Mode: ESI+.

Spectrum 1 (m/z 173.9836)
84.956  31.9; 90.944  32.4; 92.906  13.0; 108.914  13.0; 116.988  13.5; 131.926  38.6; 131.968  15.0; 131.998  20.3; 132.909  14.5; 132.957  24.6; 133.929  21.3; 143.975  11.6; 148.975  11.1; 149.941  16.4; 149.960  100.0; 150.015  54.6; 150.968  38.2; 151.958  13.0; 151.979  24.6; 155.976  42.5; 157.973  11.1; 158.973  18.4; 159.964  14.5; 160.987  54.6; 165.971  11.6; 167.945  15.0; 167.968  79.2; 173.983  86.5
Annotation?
Reads as inorganic or metal-containing ion. Retention time: 14.9 min.

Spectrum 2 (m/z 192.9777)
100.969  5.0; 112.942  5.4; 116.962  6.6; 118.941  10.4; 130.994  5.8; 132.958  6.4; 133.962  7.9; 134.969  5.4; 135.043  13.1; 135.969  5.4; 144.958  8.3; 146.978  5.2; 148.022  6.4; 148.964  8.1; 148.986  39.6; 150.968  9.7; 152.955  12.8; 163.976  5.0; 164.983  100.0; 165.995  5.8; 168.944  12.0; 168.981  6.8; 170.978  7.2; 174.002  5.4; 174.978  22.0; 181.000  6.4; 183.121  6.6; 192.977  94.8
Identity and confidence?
Ion formula probably C9H5OS2+. Retention time: 14.9 min.

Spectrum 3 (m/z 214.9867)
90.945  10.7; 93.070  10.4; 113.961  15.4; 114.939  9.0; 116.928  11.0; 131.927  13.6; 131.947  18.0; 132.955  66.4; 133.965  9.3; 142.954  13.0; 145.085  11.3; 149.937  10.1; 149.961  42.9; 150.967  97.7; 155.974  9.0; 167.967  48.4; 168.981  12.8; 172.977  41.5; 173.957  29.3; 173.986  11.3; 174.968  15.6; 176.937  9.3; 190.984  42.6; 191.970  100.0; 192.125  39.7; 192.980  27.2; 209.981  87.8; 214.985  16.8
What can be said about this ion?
Reads as inorganic or metal-containing ion. Retention time: 14.9 min.

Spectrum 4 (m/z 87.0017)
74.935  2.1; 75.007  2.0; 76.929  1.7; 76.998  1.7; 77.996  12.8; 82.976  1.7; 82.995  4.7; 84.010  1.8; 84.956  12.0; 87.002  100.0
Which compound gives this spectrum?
Reads as inorganic or metal-containing ion. This scan alone may not settle the call. Retention time: 14.9 min.

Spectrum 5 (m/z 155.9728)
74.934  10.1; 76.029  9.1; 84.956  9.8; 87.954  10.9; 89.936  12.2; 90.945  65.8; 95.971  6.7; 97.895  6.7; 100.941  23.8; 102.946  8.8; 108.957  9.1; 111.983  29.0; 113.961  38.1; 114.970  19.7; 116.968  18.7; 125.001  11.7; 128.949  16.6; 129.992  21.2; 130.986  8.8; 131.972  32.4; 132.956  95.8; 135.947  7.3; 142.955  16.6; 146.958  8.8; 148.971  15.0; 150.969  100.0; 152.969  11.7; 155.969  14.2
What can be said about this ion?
Reads as inorganic or metal-containing ion. Retention time: 15.0 min.

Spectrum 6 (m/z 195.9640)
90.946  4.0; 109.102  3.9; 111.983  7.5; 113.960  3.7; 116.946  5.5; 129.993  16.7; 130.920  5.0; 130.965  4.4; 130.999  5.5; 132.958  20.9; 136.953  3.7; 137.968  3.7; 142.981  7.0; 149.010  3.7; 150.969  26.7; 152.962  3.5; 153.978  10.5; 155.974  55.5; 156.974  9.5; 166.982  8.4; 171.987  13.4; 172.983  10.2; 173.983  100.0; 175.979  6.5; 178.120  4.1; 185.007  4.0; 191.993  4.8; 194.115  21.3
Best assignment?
Reads as inorganic or metal-containing ion. Retention time: 15.0 min.

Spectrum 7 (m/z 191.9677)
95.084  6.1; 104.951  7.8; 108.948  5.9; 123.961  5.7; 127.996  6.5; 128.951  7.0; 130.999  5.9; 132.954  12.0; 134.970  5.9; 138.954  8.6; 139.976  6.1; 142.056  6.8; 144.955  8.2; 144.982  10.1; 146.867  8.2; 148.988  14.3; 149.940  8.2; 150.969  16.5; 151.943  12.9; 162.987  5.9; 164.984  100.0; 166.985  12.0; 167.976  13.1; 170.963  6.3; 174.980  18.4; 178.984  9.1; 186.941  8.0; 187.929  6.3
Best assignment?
Reads as inorganic or metal-containing ion. Retention time: 15.0 min.

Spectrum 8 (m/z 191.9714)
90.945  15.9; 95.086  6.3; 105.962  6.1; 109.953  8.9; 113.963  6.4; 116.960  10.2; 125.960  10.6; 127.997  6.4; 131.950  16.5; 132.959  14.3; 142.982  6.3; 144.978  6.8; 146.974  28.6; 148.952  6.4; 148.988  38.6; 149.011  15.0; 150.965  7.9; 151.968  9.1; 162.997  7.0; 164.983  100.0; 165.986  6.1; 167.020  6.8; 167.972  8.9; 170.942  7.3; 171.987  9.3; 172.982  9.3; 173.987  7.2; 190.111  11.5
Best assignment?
Reads as inorganic or metal-containing ion. Retention time: 15.0 min.

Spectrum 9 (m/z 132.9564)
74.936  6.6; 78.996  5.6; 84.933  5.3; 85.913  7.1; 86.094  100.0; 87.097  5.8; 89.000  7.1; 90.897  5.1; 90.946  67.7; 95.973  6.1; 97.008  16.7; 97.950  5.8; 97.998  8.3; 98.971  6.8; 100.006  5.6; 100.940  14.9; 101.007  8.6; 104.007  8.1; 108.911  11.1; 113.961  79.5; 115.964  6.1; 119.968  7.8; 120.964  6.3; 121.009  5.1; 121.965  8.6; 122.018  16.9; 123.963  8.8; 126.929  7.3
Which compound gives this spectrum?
Reads as inorganic or metal-containing ion. This scan alone may not settle the call. Retention time: 15.0 min.

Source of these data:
Organism or sample type: Mus musculus
Acquired on: maXis
Study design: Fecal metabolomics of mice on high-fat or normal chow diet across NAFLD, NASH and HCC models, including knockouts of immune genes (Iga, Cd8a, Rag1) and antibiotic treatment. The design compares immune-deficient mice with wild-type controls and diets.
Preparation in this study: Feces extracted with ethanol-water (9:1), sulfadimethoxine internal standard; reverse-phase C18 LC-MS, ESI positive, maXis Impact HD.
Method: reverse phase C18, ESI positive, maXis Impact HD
Treatment: high-fat diet
Extract: ethanol-water (9:1)
Material: feces
Antibiotics: none
Strain: C57Bl/6
Time: 11 months
Health: NASH, HCC, no IgA
Genotype: Iga knockout
Study: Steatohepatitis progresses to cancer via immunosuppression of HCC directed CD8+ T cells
